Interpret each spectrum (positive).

MsmsSpectrum(Title=1, PrecursorMz=427.3576, mz=np.array([427.355,425.294,215.148,205.123,190.137,189.124,187.111,167.091,165.091,150.098,119.082,105.073,97.103,90.979]), intensity=np.array([836,177,120,154,74,80,72,94,999,72,86,74,152,203]), ann=["precursor","","","","","","C13H15O+","","C10H13O2+","","","","",""])
Annotation: Ion C29H47O2+, likely [M+H]+ of C29H46O2; structure open. Class: Prenol lipids. Eluted at 7.4 min.
Chance of each structure for C29H46O2 [M+H]+: CC(C)=CCCC(C)=CCCC(C)CCCC1(C)CCc2c(C)c(O)c(C)c(C)c2O1: 0.31; C=CC(C(C)CCC=C(C)CCCC(C)C)C1(C)CCc2c(C)c(O)c(C)c(C)c2O1: 0.09; Cc1c(C)c2c(c(C)c1O)CCC(C)(CCCC(C)CC=CC(C)C=CCC(C)C)O2: 0.08; CC(C)=CCCC(C)CCCC(C)=CCCC1(C)CCc2c(C)c(O)c(C)c(C)c2O1 (in silico): 0.03; not listed: 0.49

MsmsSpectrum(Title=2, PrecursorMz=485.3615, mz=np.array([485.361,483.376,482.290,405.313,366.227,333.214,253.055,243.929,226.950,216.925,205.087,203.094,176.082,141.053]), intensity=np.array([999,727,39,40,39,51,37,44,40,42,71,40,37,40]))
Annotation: Tentative composition C31H49O4+. A better scan would help confirm this. Eluted at 7.4 min.

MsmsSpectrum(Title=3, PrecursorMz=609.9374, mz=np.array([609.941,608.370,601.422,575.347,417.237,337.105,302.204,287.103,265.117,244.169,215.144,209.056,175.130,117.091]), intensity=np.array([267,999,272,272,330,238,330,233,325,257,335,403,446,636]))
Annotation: Small ions: 117.091 C6H13O2+. Eluted at 7.5 min.

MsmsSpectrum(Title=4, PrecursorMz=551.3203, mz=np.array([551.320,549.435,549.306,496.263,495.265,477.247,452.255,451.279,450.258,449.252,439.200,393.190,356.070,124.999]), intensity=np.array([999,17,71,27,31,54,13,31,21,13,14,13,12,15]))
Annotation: Tentative composition C28H48NaO9+. Another ion of the same compound would help confirm this. Eluted at 7.5 min.

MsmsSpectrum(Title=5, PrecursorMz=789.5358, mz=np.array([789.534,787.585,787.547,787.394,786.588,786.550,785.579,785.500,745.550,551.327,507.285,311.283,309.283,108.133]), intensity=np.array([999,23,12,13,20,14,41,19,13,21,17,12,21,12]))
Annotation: Tentative composition C40H78NaO13+. Another ion of the same compound would help confirm this. Eluted at 7.5 min.

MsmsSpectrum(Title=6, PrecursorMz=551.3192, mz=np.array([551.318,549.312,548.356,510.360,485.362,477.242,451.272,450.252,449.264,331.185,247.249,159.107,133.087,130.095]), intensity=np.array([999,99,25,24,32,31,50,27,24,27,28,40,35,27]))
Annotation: Tentative composition C28H48NaO9+. Another ion of the same compound would help confirm this. Eluted at 7.5 min.

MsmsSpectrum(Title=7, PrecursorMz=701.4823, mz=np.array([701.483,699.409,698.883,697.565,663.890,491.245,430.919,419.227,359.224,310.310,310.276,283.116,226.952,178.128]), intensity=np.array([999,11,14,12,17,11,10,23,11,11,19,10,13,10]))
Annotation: Tentative composition C36H70NaO11+. A better scan would help confirm this. Eluted at 7.6 min.

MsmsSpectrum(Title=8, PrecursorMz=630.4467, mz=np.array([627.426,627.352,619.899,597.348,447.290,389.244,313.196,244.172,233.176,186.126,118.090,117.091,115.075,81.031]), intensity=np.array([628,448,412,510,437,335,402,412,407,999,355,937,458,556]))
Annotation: Small ions: 115.075 C6H11O2+. Ranked ion formulas (unconfirmed): C32H66NNaO7P+ 0.23. Eluted at 7.7 min.

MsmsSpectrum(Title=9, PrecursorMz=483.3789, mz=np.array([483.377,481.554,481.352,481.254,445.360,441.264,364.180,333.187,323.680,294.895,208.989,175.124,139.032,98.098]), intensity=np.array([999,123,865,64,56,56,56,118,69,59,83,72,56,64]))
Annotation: Tentative composition C30H52NaO3+. A better scan would help confirm this. Eluted at 7.7 min.

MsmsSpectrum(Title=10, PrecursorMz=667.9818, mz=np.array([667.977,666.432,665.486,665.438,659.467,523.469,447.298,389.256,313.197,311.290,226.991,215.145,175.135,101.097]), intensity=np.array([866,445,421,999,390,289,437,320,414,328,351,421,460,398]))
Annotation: Small ions: 101.097 C6H13O+. Eluted at 7.8 min.

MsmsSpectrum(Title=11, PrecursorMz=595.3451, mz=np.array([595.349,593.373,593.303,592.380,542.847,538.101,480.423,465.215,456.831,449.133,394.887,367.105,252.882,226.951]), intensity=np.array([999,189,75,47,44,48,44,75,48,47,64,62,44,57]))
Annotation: Tentative composition C30H52NaO10+. Another ion of the same compound would help confirm this. Eluted at 7.9 min.

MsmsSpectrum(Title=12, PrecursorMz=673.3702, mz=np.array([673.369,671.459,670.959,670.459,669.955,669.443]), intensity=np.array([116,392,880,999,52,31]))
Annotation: Tentative composition C39H54NaO8+. Another ion of the same compound would help confirm this. Much of the strong signal is not assigned to this ion. Eluted at 7.9 min.

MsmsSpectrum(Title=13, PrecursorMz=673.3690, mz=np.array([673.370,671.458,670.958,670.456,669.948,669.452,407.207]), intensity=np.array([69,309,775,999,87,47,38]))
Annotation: Tentative composition C39H54NaO8+. Another ion of the same compound would help confirm this. Much of the strong signal is not assigned to this ion. Eluted at 7.9 min.

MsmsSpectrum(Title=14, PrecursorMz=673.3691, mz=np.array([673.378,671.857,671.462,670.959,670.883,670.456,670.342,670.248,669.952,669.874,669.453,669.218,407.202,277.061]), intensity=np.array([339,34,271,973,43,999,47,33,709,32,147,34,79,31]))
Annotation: Tentative composition C39H54NaO8+. Another ion of the same compound would help confirm this. Much of the strong signal is not assigned to this ion. Eluted at 7.9 min.

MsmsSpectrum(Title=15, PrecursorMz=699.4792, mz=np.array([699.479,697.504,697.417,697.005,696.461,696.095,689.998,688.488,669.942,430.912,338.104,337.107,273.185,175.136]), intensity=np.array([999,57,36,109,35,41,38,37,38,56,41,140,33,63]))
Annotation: Tentative composition C40H68NaO8+. Another ion of the same compound would help confirm this. Eluted at 7.9 min.

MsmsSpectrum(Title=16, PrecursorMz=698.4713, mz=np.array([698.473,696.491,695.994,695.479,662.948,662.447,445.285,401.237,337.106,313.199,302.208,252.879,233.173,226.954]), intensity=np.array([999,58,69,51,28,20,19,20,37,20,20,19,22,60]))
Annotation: Neutral losses: 2 H2O to 662.447. Eluted at 8.1 min.

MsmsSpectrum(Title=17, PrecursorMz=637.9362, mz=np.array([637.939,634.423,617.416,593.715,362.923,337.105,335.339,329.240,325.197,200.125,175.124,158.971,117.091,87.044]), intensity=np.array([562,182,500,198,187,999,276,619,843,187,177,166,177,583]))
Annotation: Small ions: 87.044 C4H7O2+. Eluted at 8.1 min.

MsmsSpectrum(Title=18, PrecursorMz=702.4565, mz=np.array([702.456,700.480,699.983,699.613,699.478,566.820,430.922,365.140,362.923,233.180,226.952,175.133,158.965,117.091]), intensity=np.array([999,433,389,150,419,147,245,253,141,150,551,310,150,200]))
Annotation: Small ions: 117.091 C6H13O2+. Eluted at 8.2 min.

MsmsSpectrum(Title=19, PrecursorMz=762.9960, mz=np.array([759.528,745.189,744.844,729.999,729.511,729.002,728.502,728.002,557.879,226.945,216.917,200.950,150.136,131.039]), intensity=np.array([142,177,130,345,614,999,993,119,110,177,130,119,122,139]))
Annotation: Unknown. Eluted at 8.2 min.

MsmsSpectrum(Title=20, PrecursorMz=338.3419, mz=np.array([338.342,322.322,321.319,304.307,303.304,226.216,170.154,128.108,125.096,111.117,109.100,100.076,97.102,83.087]), intensity=np.array([999,33,139,37,67,37,47,30,28,28,28,35,31,33]), ann=["precursor","","","","C22H39+ (loss of H2O + NH3)","C14H28NO+","C10H20NO+","C7H14NO+","C8H13O+","C8H15+","C8H13+","C5H10NO+","C7H13+",""])
Annotation: The ion is C22H44NO+. Eluted at 8.3 min.

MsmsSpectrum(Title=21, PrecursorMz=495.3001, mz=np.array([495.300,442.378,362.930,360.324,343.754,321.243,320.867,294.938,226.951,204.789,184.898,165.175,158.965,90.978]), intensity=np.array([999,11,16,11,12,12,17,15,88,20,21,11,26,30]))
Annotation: The ion is C29H45NaO3P+. Another ion of the same compound would help confirm this. Eluted at 8.3 min.

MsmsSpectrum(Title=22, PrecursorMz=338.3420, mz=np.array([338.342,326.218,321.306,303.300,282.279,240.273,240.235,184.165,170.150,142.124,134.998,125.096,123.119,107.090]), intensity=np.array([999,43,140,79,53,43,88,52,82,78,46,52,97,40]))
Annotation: The ion is C22H44NO+. A better scan would help confirm this. Eluted at 8.3 min.

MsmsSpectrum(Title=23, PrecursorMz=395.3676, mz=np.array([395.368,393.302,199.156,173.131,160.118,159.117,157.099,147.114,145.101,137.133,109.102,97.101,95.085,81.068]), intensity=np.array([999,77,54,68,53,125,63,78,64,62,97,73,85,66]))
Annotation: The ion is C29H47+. Eluted at 8.3 min.

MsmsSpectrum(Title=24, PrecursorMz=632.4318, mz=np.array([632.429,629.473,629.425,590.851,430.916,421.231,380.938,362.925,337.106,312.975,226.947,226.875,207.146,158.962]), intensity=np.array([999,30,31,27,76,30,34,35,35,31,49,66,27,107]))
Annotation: Tentative composition C33H63NO8P+. A better scan would help confirm this. Eluted at 8.4 min.

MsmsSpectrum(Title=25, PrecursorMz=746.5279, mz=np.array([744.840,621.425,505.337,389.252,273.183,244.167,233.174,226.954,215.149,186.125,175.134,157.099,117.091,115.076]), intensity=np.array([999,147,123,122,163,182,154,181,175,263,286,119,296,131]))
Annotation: Small ions: 117.091 C6H13O2+, 115.076 C6H11O2+. Eluted at 8.4 min.

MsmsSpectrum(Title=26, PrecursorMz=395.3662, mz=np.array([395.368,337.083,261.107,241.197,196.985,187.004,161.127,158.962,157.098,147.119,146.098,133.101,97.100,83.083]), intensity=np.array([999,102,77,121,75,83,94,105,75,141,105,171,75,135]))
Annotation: The ion is C29H47+. A better scan would help confirm this. Eluted at 8.4 min.

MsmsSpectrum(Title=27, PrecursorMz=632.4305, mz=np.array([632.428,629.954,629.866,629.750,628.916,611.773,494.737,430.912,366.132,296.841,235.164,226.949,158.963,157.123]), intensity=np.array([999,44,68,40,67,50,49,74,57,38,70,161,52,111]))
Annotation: Tentative composition C33H63NO8P+. A better scan would help confirm this. Eluted at 8.4 min.

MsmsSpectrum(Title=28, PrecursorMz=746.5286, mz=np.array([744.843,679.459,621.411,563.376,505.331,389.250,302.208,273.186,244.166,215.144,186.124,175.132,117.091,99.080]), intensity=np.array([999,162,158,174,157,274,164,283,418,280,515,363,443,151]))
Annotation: Small ions: 117.091 C6H13O2+. Eluted at 8.4 min.

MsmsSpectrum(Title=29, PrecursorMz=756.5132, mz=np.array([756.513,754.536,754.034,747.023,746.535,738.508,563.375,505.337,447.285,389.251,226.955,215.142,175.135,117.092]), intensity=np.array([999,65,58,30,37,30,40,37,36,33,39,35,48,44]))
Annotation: Tentative composition C41H75NO9P+. A better scan would help confirm this. Eluted at 8.4 min.

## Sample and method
Species: Homo sapiens
Instrument: maXis
This injection: material: feces
Study: Danone fermentation study
